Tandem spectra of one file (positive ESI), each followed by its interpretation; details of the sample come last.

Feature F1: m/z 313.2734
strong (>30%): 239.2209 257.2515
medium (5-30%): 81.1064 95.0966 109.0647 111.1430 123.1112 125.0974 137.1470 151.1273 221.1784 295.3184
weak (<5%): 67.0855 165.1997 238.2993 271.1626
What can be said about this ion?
Ion formula C19H37O3+; adduct and structure open. A better scan would help confirm this. Much of the strong signal is not assigned to this ion. Eluted at 57.7 min.

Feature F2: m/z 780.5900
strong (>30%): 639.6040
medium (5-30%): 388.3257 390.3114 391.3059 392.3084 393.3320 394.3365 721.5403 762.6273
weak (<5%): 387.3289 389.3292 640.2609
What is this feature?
Best ion formula, uncertain: C45H83NO7P+. A better scan would help confirm this. Eluted at 58.1 min.

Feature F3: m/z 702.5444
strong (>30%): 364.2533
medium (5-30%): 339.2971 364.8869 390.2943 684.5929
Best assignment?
Best ion formula, uncertain: C39H77NO7P+. Likely class: Glycerophospholipids. A better scan would help confirm this. (p = 0.84). Eluted at 58.1 min.

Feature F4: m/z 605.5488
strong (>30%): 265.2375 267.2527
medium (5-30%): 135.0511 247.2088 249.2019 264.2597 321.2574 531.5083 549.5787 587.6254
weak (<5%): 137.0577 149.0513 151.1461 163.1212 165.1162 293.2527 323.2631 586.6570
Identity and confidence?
Ion formula C39H73O4+; adduct and structure open. A better scan would help confirm this. Eluted at 58.2 min.

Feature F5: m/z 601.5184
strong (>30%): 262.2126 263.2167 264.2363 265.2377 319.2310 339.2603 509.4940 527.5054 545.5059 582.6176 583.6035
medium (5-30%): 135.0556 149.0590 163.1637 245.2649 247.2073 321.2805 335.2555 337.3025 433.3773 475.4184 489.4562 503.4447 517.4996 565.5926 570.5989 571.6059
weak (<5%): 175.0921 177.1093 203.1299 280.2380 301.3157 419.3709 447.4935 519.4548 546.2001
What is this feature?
Best ion formula, uncertain: C39H69O4+. A better scan would help confirm this. Much of the strong signal is not assigned to this ion. Eluted at 58.3 min.

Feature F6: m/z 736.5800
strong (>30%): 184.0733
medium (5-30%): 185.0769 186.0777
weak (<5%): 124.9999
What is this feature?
Tentatively the lipid PC O-32:0;O (C40H82NO8P, [M+H]+). (p = 0.83). Eluted at 58.4 min.
Peak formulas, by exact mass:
- 184.0733 C5H15NO4P+

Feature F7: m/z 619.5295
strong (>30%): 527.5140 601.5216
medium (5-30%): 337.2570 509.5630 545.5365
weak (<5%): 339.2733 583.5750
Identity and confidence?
C39H71O5+; most likely C39H70O5 as [M+H]+. No structure assigned. Likely class: Glycerolipids. (p = 0.86). Eluted at 58.5 min.
Peak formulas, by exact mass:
- 601.5216 C39H69O4+

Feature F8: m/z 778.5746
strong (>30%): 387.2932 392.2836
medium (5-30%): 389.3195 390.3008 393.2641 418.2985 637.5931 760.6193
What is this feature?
Tentatively the lipid PE 40:4 (C45H82NO8P, [M+H-H2O]+). A better scan would help confirm this. (p = 0.68). Eluted at 58.8 min.
Peak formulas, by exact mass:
- 637.5931 C44H77O2+
- 390.3008 C24H40NO3+
- 387.2932 C28H37N+•

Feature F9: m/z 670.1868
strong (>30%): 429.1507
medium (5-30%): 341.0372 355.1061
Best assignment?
Reads as siloxane background ion. A better scan would help confirm this. (p = 0.93). Eluted at 58.9 min.

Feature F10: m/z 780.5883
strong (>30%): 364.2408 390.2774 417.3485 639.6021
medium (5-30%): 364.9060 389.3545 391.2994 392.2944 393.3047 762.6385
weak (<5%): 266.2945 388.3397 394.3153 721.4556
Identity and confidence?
Best ion formula, uncertain: C45H83NO7P+. Likely class: Glycerophospholipids. (p = 0.76). Eluted at 59.1 min.
Peak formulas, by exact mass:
- 417.3485 C24H50O3P+
- 390.2774 C20H41NO4P+

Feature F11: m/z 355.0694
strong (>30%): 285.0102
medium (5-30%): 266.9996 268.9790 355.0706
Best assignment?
Reads as siloxane background ion. (p = 0.95). Eluted at 59.2 min.

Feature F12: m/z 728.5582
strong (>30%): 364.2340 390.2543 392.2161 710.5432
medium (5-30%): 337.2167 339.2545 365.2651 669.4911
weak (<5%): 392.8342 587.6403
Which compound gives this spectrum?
Best ion formula, uncertain: C41H79NO7P+. Eluted at 59.3 min.

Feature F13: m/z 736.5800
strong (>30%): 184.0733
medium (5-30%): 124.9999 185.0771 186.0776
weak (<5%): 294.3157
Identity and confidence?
Tentatively the lipid PC O-32:0;O (C40H82NO8P, [M+H]+). A better scan would help confirm this. (p = 0.71). Eluted at 59.5 min.
Peak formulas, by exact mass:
- 184.0733 C5H15NO4P+
- 124.9999 C2H6O4P+

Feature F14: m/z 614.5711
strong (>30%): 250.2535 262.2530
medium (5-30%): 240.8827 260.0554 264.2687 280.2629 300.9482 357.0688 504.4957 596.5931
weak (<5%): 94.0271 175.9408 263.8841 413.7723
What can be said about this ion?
Tentatively the lipid Cer 37:0;O4 (C37H75NO5, [M+H]+). A better scan would help confirm this. (p = 0.70). Eluted at 59.7 min.
Peak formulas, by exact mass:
- 280.2629 C18H34NO+
- 264.2687 C18H34N+
- 262.2530 C18H32N+
- 250.2535 C17H32N+

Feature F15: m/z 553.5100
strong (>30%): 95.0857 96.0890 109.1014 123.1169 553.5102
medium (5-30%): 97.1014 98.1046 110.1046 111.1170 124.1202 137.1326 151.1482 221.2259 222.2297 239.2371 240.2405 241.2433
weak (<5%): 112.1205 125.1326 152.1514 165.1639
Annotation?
Small ions: 151.1482 C11H19+, 137.1326 C10H17+, 123.1169 C9H15+, 111.1170 C8H15+, 109.1014 C8H13+, 97.1014 C7H13+, 95.0857 C7H11+. No formula scored well. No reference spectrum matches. Eluted at 59.8 min.

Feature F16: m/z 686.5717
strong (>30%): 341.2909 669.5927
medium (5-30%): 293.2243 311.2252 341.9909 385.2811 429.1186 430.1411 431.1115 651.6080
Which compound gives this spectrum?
Best ion formula, uncertain: C43H76NO5+. Eluted at 59.8 min.

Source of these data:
Organism or sample type: Mus musculus
MS platform: LTQ Orbitrap Velos
Method: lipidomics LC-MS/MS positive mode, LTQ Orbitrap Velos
Time: 7 days
Material: lung
Data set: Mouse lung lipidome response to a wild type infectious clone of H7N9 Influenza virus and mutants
